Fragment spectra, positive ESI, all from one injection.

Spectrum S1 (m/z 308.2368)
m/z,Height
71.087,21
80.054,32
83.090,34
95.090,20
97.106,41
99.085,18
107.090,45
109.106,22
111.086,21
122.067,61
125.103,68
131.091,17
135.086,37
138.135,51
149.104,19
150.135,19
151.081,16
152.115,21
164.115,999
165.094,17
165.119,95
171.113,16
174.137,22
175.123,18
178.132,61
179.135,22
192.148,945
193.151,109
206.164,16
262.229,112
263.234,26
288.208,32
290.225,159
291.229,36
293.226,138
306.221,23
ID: Precursor loses H2O to 290.225, CH2O2 to 262.229. Eluted at 6.3 min.

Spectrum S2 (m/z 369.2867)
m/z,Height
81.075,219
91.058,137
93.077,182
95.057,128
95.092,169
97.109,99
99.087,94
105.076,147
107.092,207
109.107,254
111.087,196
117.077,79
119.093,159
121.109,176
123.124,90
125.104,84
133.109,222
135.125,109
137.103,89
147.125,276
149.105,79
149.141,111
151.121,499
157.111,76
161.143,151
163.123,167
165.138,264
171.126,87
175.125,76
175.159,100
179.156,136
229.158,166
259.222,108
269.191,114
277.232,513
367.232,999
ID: Fragments with one fitting formula: 149.141 C5H17N4O+, 147.125 C5H15N4O+. Eluted at 4.5 min.

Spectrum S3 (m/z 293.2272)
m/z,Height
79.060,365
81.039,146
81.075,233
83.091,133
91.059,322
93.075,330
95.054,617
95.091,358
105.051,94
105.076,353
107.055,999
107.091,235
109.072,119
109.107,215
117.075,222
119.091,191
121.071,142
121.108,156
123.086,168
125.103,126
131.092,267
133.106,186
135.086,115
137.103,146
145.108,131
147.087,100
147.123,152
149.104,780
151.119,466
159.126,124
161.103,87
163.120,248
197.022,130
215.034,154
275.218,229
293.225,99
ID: Precursor loses H2O to 275.218. Fragments with one fitting formula: 147.123 C5H15N4O+. Eluted at 5.5 min.

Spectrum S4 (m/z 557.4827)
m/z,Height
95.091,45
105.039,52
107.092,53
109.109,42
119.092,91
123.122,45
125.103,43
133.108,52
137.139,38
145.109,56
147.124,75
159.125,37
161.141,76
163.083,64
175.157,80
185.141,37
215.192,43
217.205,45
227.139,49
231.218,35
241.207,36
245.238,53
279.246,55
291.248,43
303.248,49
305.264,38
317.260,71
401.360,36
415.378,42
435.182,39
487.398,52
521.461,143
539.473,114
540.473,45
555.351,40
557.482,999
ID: Precursor loses H2O to 539.473, 2 H2O to 521.461. Fragments with one fitting formula: 161.141 C6H17N4O+, 147.124 C5H15N4O+. Eluted at 6.6 min.

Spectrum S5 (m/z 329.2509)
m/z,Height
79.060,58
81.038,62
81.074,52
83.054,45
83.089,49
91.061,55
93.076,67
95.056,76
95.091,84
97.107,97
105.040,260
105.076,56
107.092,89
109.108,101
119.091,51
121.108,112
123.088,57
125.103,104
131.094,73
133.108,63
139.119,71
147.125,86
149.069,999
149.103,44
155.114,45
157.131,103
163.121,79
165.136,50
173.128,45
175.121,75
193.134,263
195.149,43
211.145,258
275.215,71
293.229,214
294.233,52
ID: Precursor loses 2 H2O to 293.229. Fragments with one fitting formula: 147.125 C5H15N4O+. Eluted at 5.0 min.

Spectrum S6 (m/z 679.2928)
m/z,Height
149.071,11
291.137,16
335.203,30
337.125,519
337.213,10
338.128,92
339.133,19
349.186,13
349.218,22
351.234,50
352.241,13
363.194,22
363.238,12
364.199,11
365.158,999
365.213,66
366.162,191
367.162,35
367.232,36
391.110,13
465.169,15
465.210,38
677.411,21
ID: Formula candidates: C34H47O14+, score 0.17. Eluted at 4.4 min.

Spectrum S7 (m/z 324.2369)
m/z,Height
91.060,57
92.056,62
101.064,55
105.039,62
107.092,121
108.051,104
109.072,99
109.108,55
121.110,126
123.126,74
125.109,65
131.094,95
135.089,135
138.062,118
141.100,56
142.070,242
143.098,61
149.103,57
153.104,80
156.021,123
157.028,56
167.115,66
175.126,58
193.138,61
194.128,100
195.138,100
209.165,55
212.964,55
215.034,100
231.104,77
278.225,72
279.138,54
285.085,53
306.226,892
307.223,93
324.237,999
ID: Precursor loses H2O to 306.226. Fragments with one fitting formula: 125.109 C7H13N2+. Formula candidates: C15H34NO6+, score 0.39. Eluted at 4.3 min.

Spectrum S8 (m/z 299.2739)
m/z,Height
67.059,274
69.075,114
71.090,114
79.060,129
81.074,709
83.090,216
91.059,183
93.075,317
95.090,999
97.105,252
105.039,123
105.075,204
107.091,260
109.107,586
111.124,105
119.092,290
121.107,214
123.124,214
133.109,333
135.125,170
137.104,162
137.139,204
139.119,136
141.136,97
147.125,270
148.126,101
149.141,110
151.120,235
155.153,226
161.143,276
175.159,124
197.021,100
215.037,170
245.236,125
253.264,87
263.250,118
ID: Unassigned. Eluted at 6.1 min.

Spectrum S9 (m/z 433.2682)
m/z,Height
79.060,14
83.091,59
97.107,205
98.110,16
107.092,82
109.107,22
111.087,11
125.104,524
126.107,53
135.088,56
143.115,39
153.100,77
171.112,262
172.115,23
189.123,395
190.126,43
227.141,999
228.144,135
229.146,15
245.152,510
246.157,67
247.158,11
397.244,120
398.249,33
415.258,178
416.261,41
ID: Precursor loses H2O to 415.258, 2 H2O to 397.244. Formula candidates: C22H38N2NaO5+, score 0.10. Eluted at 4.9 min.

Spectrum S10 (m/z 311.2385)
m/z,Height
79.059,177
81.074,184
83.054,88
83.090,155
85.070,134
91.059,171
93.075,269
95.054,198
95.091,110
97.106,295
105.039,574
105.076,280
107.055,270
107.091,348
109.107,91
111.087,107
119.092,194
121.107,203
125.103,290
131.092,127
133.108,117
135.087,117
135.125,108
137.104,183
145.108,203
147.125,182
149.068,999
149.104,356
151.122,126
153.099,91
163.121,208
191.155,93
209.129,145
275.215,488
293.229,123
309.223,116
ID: Precursor loses H2O to 293.229, 2 H2O to 275.215. Fragments with one fitting formula: 147.125 C5H15N4O+. Eluted at 5.5 min.

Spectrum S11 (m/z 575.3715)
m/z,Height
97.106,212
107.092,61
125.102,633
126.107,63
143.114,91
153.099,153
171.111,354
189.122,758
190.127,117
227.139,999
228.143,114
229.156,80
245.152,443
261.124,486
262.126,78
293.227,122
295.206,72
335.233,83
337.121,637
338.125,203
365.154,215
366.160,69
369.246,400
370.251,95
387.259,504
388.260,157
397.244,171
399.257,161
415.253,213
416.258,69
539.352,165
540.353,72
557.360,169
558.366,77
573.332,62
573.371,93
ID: Precursor loses H2O to 557.360, 2 H2O to 539.352. Eluted at 5.7 min.

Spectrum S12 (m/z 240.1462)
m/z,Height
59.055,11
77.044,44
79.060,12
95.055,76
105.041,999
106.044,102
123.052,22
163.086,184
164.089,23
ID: No annotation. Eluted at 4.7 min.

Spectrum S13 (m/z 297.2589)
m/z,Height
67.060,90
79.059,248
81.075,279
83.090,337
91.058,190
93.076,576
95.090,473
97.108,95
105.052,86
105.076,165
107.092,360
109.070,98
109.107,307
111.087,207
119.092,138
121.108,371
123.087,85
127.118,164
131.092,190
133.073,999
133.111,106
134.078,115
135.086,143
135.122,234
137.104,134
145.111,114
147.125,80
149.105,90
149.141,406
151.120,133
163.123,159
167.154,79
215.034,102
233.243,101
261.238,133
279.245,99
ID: Precursor loses 2 H2O to 261.238, CH2O2 + H2O to 233.243. Fragments with one fitting formula: 149.141 C5H17N4O+. Eluted at 5.5 min.

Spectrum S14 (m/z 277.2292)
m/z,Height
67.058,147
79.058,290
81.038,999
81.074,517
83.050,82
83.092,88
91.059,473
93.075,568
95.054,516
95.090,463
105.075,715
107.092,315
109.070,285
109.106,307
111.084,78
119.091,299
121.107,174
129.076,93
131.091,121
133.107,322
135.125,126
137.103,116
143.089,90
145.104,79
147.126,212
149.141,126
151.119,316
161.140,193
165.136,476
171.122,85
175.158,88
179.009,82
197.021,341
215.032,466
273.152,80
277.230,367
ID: Unknown. Eluted at 6.8 min.

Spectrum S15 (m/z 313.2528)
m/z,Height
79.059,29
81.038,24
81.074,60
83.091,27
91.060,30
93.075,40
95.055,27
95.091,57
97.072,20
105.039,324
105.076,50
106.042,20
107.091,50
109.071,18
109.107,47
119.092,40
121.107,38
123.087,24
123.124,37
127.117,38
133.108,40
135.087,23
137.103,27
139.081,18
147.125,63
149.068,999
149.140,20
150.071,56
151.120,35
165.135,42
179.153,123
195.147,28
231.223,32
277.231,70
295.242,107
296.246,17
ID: Precursor loses H2O to 295.242. Eluted at 5.9 min.

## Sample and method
Organism: Homo sapiens
Acquired on: maXis
Preparation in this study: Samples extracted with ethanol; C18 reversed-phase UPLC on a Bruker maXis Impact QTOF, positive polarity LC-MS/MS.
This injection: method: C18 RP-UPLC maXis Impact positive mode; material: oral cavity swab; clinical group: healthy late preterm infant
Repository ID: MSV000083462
